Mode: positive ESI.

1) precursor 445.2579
445.2587; 999 (C26H37O6+ precursor) | 427.2461; 166 | 204.1145; 144 (C13H16O2+•) | 205.1222; 63 (C13H17O2+) | 181.1223; 61 (C11H17O2+) | 199.0727; 44 | 273.1849; 37 (C18H25O2+ (C8H12O4 lost)) | 203.1061; 36 (C13H15O2+) | 400.2544; 33 | 233.1543; 33 (C15H21O2+) | 287.1642; 31 (C18H23O3+ (C8H14O3 lost)) | 300.1654; 29 | 409.2342; 26 | 155.0699; 26 (C8H11O3+) | 385.2375; 25 (C24H33O4+ (C2H4O2 lost)) | 109.0647; 24 (C7H9O+) | 247.0959; 24 (C14H15O4+ (C12H22O2 lost)) | 299.1620; 23 | 371.1848; 21 (C22H27O5+ (C4H10O lost)) | 341.1746; 20 (C21H25O4+ (C5H12O2 lost)) | 189.0911; 14 (C12H13O2+) | 176.1198; 14
Assignment: Tentative composition C26H37O6+. Estimated probability 0.57. Retention 10.4 min.

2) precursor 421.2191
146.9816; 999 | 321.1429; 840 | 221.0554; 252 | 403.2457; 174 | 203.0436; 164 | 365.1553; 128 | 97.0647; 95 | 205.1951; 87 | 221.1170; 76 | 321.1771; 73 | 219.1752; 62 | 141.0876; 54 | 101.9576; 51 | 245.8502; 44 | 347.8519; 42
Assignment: Mass differences fit C4H8 to 365.1553. Fragments with one fitting formula: 97.0647 C6H9O+. No formula scored well. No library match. Retention 10.5 min.

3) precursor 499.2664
276.1328; 999 (C14H21NaO4+•) | 499.2659; 918 (C27H40NaO7+ precursor) | 258.1224; 220 (C14H19NaO3+•) | 317.1592; 147 (C15H25O7+ (C12H15Na lost)) | 294.1432; 43 | 240.1119; 27
Assignment: Likely formula C27H40O7 ([M+Na]+, ion C27H40NaO7+). Another ion of the same compound would help confirm this. Estimated probability 0.71. Retention 10.5 min.

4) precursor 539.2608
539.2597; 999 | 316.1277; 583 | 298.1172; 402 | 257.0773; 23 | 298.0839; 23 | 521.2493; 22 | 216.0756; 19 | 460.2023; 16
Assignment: No formula scored well. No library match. Retention 10.5 min.

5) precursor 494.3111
218.1300; 999 (C14H18O2+•) | 217.1219; 229 (C14H17O2+) | 441.2630; 199 (C27H37O5+ (2 H2O + NH3 lost)) | 181.1218; 150 (C11H17O2+) | 494.3128; 46 (C27H44NO7+ precursor) | 355.1893; 36 | 231.1388; 26 | 245.1530; 25 | 155.0701; 24 | 287.2005; 23 | 413.2682; 21
Assignment: Likely formula C27H40O7 ([M+NH4]+, ion C27H44NO7+). Estimated probability 0.75. Retention 10.5 min.

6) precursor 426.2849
237.1119; 999 (C13H17O4+ (C10H23NO2 lost)) | 385.1781; 965 | 293.1745; 606 (C17H25O4+ (C6H15NO2 lost)) | 209.1170; 477 (C12H17O3+) | 409.2571; 216 (C23H37O6+ (NH3 lost)) | 126.0912; 94 | 385.2305; 75 | 191.1070; 68 (C12H15O2+) | 265.1795; 56 (C16H25O3+ (C7H15NO3 lost)) | 353.1971; 55 | 98.0963; 49 | 181.0500; 46 (C9H9O4+) | 219.1003; 38
Assignment: Likely formula C23H36O6 ([M+NH4]+, ion C23H40NO6+). Estimated probability 0.88. Retention 10.5 min.

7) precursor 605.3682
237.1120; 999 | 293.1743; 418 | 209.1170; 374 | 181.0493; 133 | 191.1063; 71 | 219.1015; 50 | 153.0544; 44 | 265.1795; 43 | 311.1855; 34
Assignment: Candidate ion formulas, none certain: C34H53O9+ 0.90. If right, neutral C34H52O9, [M+H]+. Assuming C34H53O9+: peaks explained: 293.1743 C17H25O4+, 265.1795 C16H25O3+, 237.1120 C13H17O4+, 219.1015 C13H15O3+, 209.1170 C12H17O3+, 191.1063 C12H15O2+, 181.0493 C9H9O4+, 153.0544 C8H9O3+. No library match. Retention 10.6 min.

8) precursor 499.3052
369.1693; 999 (C22H25O5+ (C8H18O lost)) | 425.2329; 849 (C26H33O5+ (C4H10O lost)) | 276.1327; 599 | 341.1746; 478 (C21H25O4+ (C9H18O2 lost)) | 443.2434; 460 (C26H35O6+ (C4H8 lost)) | 351.1586; 369 | 323.1638; 357 (C21H23O3+ (C9H20O3 lost)) | 163.0751; 340 (C10H11O2+) | 397.2365; 334 (C25H33O4+ (C5H10O2 lost)) | 147.0804; 306 (C10H11O+) | 258.1230; 146 | 369.2447; 110 | 313.1077; 105 (C18H17O5+ (C12H26O lost)) | 313.1796; 105 (C20H25O3+ (C10H18O3 lost)) | 295.1696; 101 (C20H23O2+) | 317.1636; 84 | 181.1227; 74 (C11H17O2+) | 223.0947; 68 | 285.1144; 62 | 355.1910; 61 (C22H27O4+ (C8H16O2 lost)) | 327.1603; 60 | 272.1433; 59
Assignment: Tentative composition C30H43O6+. Estimated probability 0.65. Retention 10.6 min.

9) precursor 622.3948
237.1120; 999 (C13H17O4+) | 293.1744; 704 (C17H25O4+) | 209.1172; 296 (C12H17O3+) | 181.0496; 97 (C9H9O4+) | 191.1062; 44 (C12H15O2+) | 153.0545; 40 | 311.1850; 37 | 219.1020; 32 | 265.1791; 29
Assignment: Tentative composition C34H56NO9+. Estimated probability 0.55. Retention 10.6 min.

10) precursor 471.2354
471.2341; 999 (C25H36NaO7+ precursor) | 315.1562; 135 (C17H24NaO4+ (C8H12O3 lost)) | 333.1670; 116 (C17H26NaO5+ (C8H10O2 lost)) | 415.1695; 49 | 259.0940; 19 (C13H16NaO4+) | 179.0673; 16 (C8H12NaO3+) | 109.0645; 11 (C7H9O+) | 277.1032; 11 | 223.0927; 9 | 372.1613; 9 | 123.0806; 7 (C8H11O+) | 209.1172; 6 (C12H17O3+) | 195.0994; 6 (C9H16NaO3+) | 153.0552; 6 (C8H9O3+)
Assignment: Likely formula C25H36O7 ([M+Na]+, ion C25H36NaO7+). Another ion of the same compound would help confirm this. Estimated probability 0.82. Retention 10.6 min.

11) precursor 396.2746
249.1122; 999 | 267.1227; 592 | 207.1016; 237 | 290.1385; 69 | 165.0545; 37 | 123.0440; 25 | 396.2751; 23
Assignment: Tentative composition C22H38NO5+. Some main peaks are unassigned, so the spectrum may be mixed. Retention 10.7 min.

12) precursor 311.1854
209.1172; 999 (C12H17O3+ (C5H10O2 lost)) | 237.1122; 865 (C13H17O4+ (C4H10O lost)) | 255.1227; 210 (C13H19O5+ (C4H8 lost)) | 293.1745; 112 (C17H25O4+ (H2O lost)) | 311.1854; 91 (C17H27O5+ precursor) | 153.0546; 67 (C8H9O3+ (C9H18O2 lost)) | 191.1066; 51 (C12H15O2+ (C5H12O3 lost)) | 181.0493; 42 (C9H9O4+ (C8H18O lost)) | 111.0439; 36 | 181.1225; 24 | 219.1015; 23 | 275.1645; 23
Assignment: Tentative composition C17H27O5+. Estimated probability 0.83. Retention 10.7 min.

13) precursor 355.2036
355.2033; 999 (C19H32O4P+ precursor) | 175.0154; 832 (C6H8O4P+ (C13H24 lost)) | 229.0623; 627 (C10H14O4P+ (C9H18 lost)) | 314.2166; 187 | 85.1012; 114 (C6H13+) | 308.9005; 92 | 187.0153; 50 (C7H8O4P+ (C12H24 lost)) | 301.1570; 45 (C15H26O4P+ (C4H6 lost)) | 109.1012; 42 (C8H13+) | 331.9164; 35 | 95.0856; 32 | 81.0700; 27 | 123.1172; 24 | 216.0430; 23 | 97.1012; 22 | 135.1171; 21 | 218.8688; 21 | 83.0855; 20 | 121.1010; 19
Assignment: Likely formula C19H31O4P ([M+H]+, ion C19H32O4P+). Estimated probability 0.90. Retention 10.8 min.

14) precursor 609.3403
553.2769; 999 (C30H42NaO8+ (C4H8 lost)) | 609.3384; 273 (C34H50NaO8+ precursor) | 333.1671; 141 (C17H26NaO5+) | 497.2143; 105 (C26H34NaO8+ (C8H16 lost))
Assignment: Tentative composition C34H50NaO8+. Estimated probability 0.62. Retention 10.8 min.

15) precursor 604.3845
237.1121; 999 (C13H17O4+) | 293.1745; 624 (C17H25O4+) | 209.1172; 447 (C12H17O3+) | 513.2842; 245 | 475.2327; 115 (C26H35O8+ (C8H19N lost)) | 457.2209; 96 | 181.0494; 90 (C9H9O4+) | 317.1389; 57 (C18H21O5+) | 191.1066; 51 (C12H15O2+) | 311.1849; 48 (C17H27O5+) | 219.1014; 43 (C13H15O3+) | 153.0544; 38 | 401.1586; 35 | 265.1799; 33 | 218.1302; 20 | 255.1230; 20
Assignment: Likely formula C34H50O8 ([M+NH4]+, ion C34H54NO8+). Estimated probability 0.88. Retention 10.8 min.

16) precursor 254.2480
254.2476; 999 (C16H32NO+ precursor) | 83.0856; 550 (C6H11+ (C10H21NO lost)) | 97.1012; 491 (C7H13+ (C9H19NO lost)) | 219.2106; 427 (C16H27+ (H2O + NH3 lost)) | 81.0700; 366 (C6H9+ (C10H23NO lost)) | 237.2213; 288 (C16H29O+ (NH3 lost)) | 95.0855; 282 (C7H11+ (C9H21NO lost)) | 135.1166; 260 (C10H15+ (C6H17NO lost)) | 121.1012; 242 (C9H13+ (C7H19NO lost)) | 149.1325; 237 | 100.0756; 204 (C5H10NO+ (C11H22 lost)) | 109.1011; 187 (C8H13+ (C8H19NO lost)) | 97.0646; 168 (C6H9O+ (C10H23N lost)) | 114.0912; 167 (C6H12NO+ (C10H20 lost)) | 111.1167; 164 (C8H15+ (C8H17NO lost)) | 125.0960; 139 (C8H13O+ (C8H19N lost)) | 163.1483; 135 | 123.1165; 126 (C9H15+ (C7H17NO lost)) | 107.0854; 124 (C8H11+ (C8H21NO lost)) | 128.1064; 112 (C7H14NO+ (C9H18 lost)) | 111.0801; 109 (C7H11O+ (C9H21N lost)) | 137.1322; 103 (C10H17+ (C6H15NO lost))
Assignment: Likely formula C16H31NO ([M+H]+, ion C16H32NO+). Estimated probability 0.73. Retention 10.8 min.

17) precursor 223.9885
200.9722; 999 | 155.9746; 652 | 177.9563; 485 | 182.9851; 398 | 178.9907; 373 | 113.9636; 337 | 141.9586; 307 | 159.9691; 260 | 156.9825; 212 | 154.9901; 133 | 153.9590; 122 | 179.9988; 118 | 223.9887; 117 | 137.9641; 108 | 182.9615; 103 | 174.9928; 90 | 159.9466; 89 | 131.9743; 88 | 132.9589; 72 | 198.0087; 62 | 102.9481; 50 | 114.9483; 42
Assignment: Likely inorganic or metal-containing ion. Estimated probability 0.80. Retention 10.8 min.

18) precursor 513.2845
513.2822; 999 (C30H41O7+ precursor) | 383.1474; 365 | 317.1378; 201 (C18H21O5+ (C12H20O2 lost)) | 327.0853; 176 (C18H15O6+ (C12H26O lost)) | 341.1382; 150 (C20H21O5+ (C10H20O2 lost)) | 495.2741; 142 (C30H39O6+ (H2O lost)) | 285.0744; 103 | 457.2632; 90 | 323.1275; 77 (C20H19O4+ (C10H22O3 lost)) | 457.2151; 67 | 425.1920; 58 | 495.5723; 53 | 476.7785; 47 | 192.1866; 45
Assignment: Tentative composition C30H41O7+. Estimated probability 0.69. Retention 10.8 min.

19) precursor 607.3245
551.2613; 999 (C30H40NaO8+ (C4H8 lost)) | 495.1987; 465 (C26H32NaO8+ (C8H16 lost)) | 607.3223; 367 (C34H48NaO8+ precursor) | 331.1509; 125 (C17H24NaO5+) | 275.0904; 32 | 221.1173; 31 | 257.0790; 27 | 222.1219; 24
Assignment: Tentative composition C34H48NaO8+. Estimated probability 0.70. Retention 10.8 min.

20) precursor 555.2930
555.2900; 999 (C30H44NaO8+ precursor) | 259.0938; 319 (C13H16NaO4+) | 233.1536; 268 (C15H21O2+) | 263.1251; 211 (C13H20NaO4+) | 315.1558; 158 (C17H24NaO4+) | 499.2290; 92 (C26H36NaO8+ (C4H8 lost)) | 473.3459; 78 | 275.0880; 73 (C13H16NaO5+) | 332.1231; 72 (C16H21NaO6+•) | 333.1701; 70 (C19H25O5+) | 287.1617; 63 (C16H24NaO3+) | 276.0976; 58 (C13H17NaO5+•) | 475.3490; 58 | 443.1684; 57 (C22H28NaO8+ (C8H16 lost)) | 265.1819; 50 | 439.2400; 38 | 304.1541; 34 | 547.9213; 34 | 184.1125; 34 | 88.0348; 33
Assignment: Tentative composition C30H44NaO8+. Estimated probability 0.53. Retention 10.9 min.

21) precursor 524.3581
237.1120; 999 (C13H17O4+) | 293.1746; 477 (C17H25O4+) | 209.1170; 441 (C12H17O3+) | 311.1851; 325 (C17H27O5+) | 197.1534; 270 (C12H21O2+) | 141.0909; 186 (C8H13O2+) | 181.0495; 119 (C9H9O4+) | 255.1234; 73 (C13H19O5+) | 191.1071; 57 (C12H15O2+) | 265.1797; 57 (C16H25O3+) | 123.0805; 51 (C8H11O+) | 483.2708; 39 | 219.1015; 35 | 153.0545; 34 | 293.2075; 25 | 95.0856; 22 | 181.1225; 20
Assignment: Likely formula C29H46O7 ([M+NH4]+, ion C29H50NO7+). Estimated probability 0.76. Retention 11.0 min.

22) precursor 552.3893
237.1121; 999 (C13H17O4+) | 293.1747; 612 (C17H25O4+) | 311.1853; 396 (C17H27O5+) | 209.1173; 318 (C12H17O3+) | 197.1539; 200 (C12H21O2+) | 141.0909; 119 (C8H13O2+) | 255.1228; 87 (C13H19O5+) | 552.3887; 57 (C31H54NO7+ precursor) | 219.1012; 53 (C13H15O3+) | 181.0492; 53 (C9H9O4+) | 123.0801; 40 | 507.3270; 28 | 153.0551; 28 | 95.0855; 25 | 191.1072; 23 | 294.0406; 21 | 84.9479; 21
Assignment: Likely formula C31H50O7 ([M+NH4]+, ion C31H54NO7+). Estimated probability 0.74. Retention 11.0 min.

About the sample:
Mass spectrometer: Q Exactive
Study design: Ocean dissolved organic matter (DOM) from a coastal pier was extracted on PPL sorbent at different sample pH values to optimize extraction. Duplicate extractions at pH 3 to 6 are compared, with blanks included.
Run type: blank
Title: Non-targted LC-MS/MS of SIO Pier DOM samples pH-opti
Tags: DOM, non-targted metabolomics, San Diego, Ocean
Accession: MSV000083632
